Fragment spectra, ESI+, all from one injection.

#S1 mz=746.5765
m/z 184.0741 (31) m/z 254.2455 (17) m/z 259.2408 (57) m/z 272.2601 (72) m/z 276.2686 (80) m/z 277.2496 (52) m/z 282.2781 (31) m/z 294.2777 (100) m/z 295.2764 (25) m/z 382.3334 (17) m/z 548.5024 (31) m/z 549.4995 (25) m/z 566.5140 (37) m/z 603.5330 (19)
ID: Mass differences fit C6H12O6 to 566.5140. Formula: undetermined. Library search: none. tR 8.1 min.

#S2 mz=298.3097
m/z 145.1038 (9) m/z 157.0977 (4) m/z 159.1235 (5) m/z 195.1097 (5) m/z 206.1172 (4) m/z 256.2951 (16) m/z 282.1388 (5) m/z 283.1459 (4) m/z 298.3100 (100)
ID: Ion formula probably C19H40NO+. tR 8.2 min.

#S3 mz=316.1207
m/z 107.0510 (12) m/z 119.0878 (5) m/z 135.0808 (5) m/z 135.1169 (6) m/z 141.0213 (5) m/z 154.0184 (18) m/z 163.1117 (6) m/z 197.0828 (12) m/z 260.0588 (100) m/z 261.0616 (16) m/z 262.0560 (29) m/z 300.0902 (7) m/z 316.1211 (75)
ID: [M+H]+ of C17H18ClN3O, probably Bumetrizole, Cc1cc(-n2nc3ccc(Cl)cc3n2)c(O)c(C(C)(C)C)c1. Estimated probability 0.89. tR 8.2 min.
Ranked candidates for C17H18ClN3O [M+H]+: Bumetrizole, Cc1cc(-n2nc3ccc(Cl)cc3n2)c(O)c(C(C)(C)C)c1, p=0.89; none of these, p=0.11
Peak formulas, by exact mass: 135.0808: C9H11O+; 135.1169: C10H15+; 141.0213: C6H6ClN2+; 154.0184: C8H7ClO+•; 163.1117: C11H15O+ (*c1cc(C)cc(C(C)(C)C)c1O); 260.0588: C13H11ClN3O+ (*c1cc(C)cc(-n2nc3ccc(Cl)cc3n2)c1O); 300.0902: C16H15ClN3O+ (loss of CH4); 316.1211: C17H19ClN3O+ (precursor)

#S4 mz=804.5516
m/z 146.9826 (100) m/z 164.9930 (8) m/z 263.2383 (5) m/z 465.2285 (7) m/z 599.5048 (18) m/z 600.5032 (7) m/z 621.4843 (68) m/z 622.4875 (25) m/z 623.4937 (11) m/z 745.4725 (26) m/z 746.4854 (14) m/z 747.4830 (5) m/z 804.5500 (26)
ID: A weak lead: PC 36:4, C44H80NO8P, [M+Na]+. Estimated probability 0.58. tR 8.2 min.
Peak formulas, by exact mass: 146.9826: C2H5NaO4P+; 164.9930: C2H7NaO5P+; 263.2383: C18H31O+; 600.5032: C38H66NO4+; 746.4854: C41H72NaO8P+•; 804.5500: C44H80NNaO8P+ (precursor)

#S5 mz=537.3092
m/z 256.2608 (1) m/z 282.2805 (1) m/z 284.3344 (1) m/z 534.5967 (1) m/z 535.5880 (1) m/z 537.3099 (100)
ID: Ion formula probably C31H47NaO4P+. Another ion of the same compound would help confirm this. tR 8.3 min.

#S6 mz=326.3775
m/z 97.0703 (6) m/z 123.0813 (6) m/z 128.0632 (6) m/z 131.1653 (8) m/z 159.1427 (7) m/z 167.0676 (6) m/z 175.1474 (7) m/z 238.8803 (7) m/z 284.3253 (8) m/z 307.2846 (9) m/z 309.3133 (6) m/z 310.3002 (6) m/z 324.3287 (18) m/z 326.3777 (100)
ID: Ion formula probably C22H48N+. A better scan would help confirm this. tR 8.3 min.

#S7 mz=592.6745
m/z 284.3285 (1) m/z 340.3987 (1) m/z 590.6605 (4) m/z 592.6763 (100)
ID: Composition C41H86N+; not identified further. A better scan would help confirm this. tR 8.4 min.

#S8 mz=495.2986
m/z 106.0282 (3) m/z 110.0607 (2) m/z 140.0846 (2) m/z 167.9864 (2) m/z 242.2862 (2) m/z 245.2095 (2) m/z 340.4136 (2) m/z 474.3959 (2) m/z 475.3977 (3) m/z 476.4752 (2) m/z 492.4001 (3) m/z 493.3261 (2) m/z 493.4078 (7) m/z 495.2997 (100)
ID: Ion formula probably C29H45NaO3P+. Another ion of the same compound would help confirm this. tR 8.5 min.

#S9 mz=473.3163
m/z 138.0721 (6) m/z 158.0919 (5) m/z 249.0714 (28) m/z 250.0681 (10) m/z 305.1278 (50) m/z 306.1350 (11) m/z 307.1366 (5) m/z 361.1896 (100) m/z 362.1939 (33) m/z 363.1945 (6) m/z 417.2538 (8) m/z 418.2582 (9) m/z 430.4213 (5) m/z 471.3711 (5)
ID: Ion formula probably C29H46O3P+. A better scan would help confirm this. tR 8.5 min.

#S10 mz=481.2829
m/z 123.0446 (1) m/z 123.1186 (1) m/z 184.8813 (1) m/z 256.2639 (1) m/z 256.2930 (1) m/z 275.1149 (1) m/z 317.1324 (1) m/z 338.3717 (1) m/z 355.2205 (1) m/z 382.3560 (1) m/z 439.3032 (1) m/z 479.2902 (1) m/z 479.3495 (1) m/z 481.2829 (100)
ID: Composition C28H43NaO3P+; not identified further. Another ion of the same compound would help confirm this. tR 8.5 min.

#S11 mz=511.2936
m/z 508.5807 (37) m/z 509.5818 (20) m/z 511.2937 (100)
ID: Composition C29H45NaO4P+; not identified further. Another ion of the same compound would help confirm this. tR 8.5 min.

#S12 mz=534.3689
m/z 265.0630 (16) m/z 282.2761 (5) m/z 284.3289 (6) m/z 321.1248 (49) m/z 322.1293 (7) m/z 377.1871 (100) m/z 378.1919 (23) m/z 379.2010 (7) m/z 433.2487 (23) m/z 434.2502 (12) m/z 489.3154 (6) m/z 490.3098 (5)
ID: Tentative formulas, best first: C33H48N3O3+, score 0.10. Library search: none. tR 8.5 min.

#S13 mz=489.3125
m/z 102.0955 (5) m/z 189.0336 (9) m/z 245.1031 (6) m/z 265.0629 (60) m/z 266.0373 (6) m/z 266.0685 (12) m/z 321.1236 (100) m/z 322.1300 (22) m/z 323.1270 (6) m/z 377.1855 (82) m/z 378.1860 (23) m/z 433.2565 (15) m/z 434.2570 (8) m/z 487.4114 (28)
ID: Ion formula probably C29H46O4P+. A better scan would help confirm this. tR 8.6 min.

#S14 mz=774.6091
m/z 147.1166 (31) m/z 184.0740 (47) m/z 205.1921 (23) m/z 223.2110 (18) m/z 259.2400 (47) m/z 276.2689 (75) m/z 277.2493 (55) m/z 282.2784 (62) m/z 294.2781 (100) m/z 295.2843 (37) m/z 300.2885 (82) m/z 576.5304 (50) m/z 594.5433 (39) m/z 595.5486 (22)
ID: Formula: undetermined. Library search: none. tR 8.6 min.

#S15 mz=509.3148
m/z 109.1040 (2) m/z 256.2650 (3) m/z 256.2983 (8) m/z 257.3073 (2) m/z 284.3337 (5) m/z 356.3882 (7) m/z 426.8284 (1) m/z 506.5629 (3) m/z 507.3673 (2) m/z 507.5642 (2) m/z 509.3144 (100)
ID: Composition C30H47NaO3P+; not identified further. Another ion of the same compound would help confirm this. tR 8.6 min.

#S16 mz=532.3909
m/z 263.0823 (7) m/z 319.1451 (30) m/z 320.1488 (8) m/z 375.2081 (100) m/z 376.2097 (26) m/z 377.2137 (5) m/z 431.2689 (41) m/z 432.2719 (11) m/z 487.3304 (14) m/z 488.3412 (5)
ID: [M+NH4]+ of C32H51O3P, probably Irgafos 38, CCOP(Oc1c(C)cc(C(C)(C)C)cc1C(C)(C)C)Oc1c(C)cc(C(C)(C)C)cc1C(C)(C)C. A better scan would help confirm this. Estimated probability 0.77. tR 8.6 min.
Ranked candidates for C32H51O3P [M+NH4]+: Irgafos 38, CCOP(Oc1c(C)cc(C(C)(C)C)cc1C(C)(C)C)Oc1c(C)cc(C(C)(C)C)cc1C(C)(C)C, p=0.77; none of these, p=0.23
Peak formulas, by exact mass: 263.0823: C14H16O3P+; 319.1451: C18H24O3P+; 375.2081: C22H32O3P+

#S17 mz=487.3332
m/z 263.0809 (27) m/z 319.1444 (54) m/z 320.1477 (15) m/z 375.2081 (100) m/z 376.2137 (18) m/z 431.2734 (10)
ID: Ion formula probably C30H48O3P+. A better scan would help confirm this. tR 8.6 min.

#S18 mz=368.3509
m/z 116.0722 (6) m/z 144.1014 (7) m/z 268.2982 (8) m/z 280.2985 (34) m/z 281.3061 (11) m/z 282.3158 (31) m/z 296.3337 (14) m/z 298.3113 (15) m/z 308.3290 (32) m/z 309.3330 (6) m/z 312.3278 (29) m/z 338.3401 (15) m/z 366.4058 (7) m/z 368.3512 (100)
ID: Ion formula probably C23H46NO2+. A better scan would help confirm this. tR 8.7 min.

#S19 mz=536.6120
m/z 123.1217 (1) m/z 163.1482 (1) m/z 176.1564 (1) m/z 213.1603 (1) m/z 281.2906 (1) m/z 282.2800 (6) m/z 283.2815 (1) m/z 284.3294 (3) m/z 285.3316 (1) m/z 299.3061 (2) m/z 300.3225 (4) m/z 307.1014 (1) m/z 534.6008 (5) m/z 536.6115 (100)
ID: Ion formula probably C37H78N+. A better scan would help confirm this. tR 8.7 min.

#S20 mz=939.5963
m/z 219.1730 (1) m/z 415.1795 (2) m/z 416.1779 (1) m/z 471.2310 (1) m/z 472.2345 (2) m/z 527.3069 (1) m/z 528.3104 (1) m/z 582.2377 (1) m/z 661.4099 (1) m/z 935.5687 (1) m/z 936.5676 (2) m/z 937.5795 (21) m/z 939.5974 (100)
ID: Ion formula probably C56H84NaO10+. Another ion of the same compound would help confirm this. tR 8.7 min.

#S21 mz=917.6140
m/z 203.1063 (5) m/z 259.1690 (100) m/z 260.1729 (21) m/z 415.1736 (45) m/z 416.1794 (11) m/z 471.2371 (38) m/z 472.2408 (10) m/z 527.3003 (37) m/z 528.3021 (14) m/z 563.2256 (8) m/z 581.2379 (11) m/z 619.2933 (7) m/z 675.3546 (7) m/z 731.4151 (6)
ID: [M+H]+ of C56H84O10, probably CC(C)(C)c1cc(CCC(=O)OCC(CO)(COC(=O)CCc2cc(C(C)(C)C)c(O)c(C(C)(C)C)c2)COC(=O)CCc2cc(C(C)(C)C)c(O)c(C(C)(C)C)c2)cc(C(C)(C)C)c1O. Estimated probability 0.73. tR 8.7 min.
Ranked candidates for C56H84O10 [M+H]+: CC(C)(C)c1cc(CCC(=O)OCC(CO)(COC(=O)CCc2cc(C(C)(C)C)c(O)c(C(C)(C)C)c2)COC(=O)CCc2cc(C(C)(C)C)c(O)c(C(C)(C)C)c2)cc(C(C)(C)C)c1O, p=0.73; none of these, p=0.27
Peak formulas, by exact mass: 203.1063: C13H15O2+; 259.1690: C17H23O2+; 471.2371: C27H35O7+; 527.3003: C31H43O7+; 563.2256: C32H35O9+; 581.2379: C32H37O10+; 619.2933: C36H43O9+; 675.3546: C40H51O9+; 731.4151: C44H59O9+

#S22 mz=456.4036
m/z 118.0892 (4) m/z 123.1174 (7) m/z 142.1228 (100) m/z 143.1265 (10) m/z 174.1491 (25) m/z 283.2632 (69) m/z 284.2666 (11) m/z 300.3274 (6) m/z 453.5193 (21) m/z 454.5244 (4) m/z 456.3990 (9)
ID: Ion formula probably C27H54NO4+. Estimated probability 0.62. tR 8.7 min.
Peak formulas, by exact mass: 123.1174: C9H15+; 142.1228: C8H16NO+; 174.1491: C9H20NO2+; 283.2632: C18H35O2+; 300.3274: C19H42NO+

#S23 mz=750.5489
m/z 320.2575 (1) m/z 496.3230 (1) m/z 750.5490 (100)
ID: Probably HexCer 35:2;O3, C41H77NO9, as [M+Na]+. Estimated probability 0.82. tR 8.8 min.
Peak formulas, by exact mass: 496.3230: C25H47NNaO7+; 750.5490: C41H77NNaO9+ (precursor)

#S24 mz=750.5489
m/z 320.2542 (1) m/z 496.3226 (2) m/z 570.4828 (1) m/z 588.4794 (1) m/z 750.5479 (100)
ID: Ion formula probably C41H77NNaO9+. A better scan would help confirm this. tR 8.8 min.

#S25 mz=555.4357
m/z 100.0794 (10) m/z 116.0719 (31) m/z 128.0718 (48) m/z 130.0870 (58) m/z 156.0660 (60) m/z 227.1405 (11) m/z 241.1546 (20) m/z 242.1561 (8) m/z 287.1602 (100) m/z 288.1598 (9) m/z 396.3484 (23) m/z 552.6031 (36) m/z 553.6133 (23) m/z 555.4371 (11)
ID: Low-mass fragments fit 128.0718 C6H10NO2+, 116.0719 C5H10NO2+. Tentative formulas, best first: C31H59N2O6+, score 0.40. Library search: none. tR 8.8 min.

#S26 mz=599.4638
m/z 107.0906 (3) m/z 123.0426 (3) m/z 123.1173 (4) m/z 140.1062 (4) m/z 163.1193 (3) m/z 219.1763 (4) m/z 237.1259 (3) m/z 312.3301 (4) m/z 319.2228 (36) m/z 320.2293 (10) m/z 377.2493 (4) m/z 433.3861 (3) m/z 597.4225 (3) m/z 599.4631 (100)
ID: Ion formula probably C36H64NaO5+. A better scan would help confirm this. tR 8.8 min.

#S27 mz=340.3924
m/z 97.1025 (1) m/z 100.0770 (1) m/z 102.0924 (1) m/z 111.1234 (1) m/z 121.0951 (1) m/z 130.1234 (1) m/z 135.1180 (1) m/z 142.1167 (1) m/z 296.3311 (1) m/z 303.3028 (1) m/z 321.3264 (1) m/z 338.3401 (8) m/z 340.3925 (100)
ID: Low-mass fragments fit 135.1180 C10H15+, 102.0924 C5H12NO+, 100.0770 C5H10NO+, 97.1025 C7H13+. Formula: undetermined. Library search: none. tR 8.8 min.

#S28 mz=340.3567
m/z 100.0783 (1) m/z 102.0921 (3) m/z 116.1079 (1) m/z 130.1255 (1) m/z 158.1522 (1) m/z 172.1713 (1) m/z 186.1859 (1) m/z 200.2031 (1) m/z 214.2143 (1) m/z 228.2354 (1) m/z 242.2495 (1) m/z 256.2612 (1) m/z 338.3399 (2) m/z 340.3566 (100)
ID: Ion C22H46NO+, likely [M+H]+ of C22H45NO; structure open. tR 8.9 min.

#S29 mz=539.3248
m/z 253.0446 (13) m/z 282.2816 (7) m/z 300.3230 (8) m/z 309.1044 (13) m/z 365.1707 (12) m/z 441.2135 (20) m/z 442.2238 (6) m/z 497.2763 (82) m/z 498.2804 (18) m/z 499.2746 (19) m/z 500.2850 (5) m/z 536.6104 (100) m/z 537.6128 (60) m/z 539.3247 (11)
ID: Composition C31H49NaO4P+; not identified further. Another ion of the same compound would help confirm this. Some main peaks are unassigned, so the spectrum may be mixed. tR 8.9 min.

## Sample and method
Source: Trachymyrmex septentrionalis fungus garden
MS platform: maXis
Study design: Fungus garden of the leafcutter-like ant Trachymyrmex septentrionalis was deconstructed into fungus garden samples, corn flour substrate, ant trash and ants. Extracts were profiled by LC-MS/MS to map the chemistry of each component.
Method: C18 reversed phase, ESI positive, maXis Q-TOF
Material: fungus garden
Extract: dichloromethane:methanol 2:1
Data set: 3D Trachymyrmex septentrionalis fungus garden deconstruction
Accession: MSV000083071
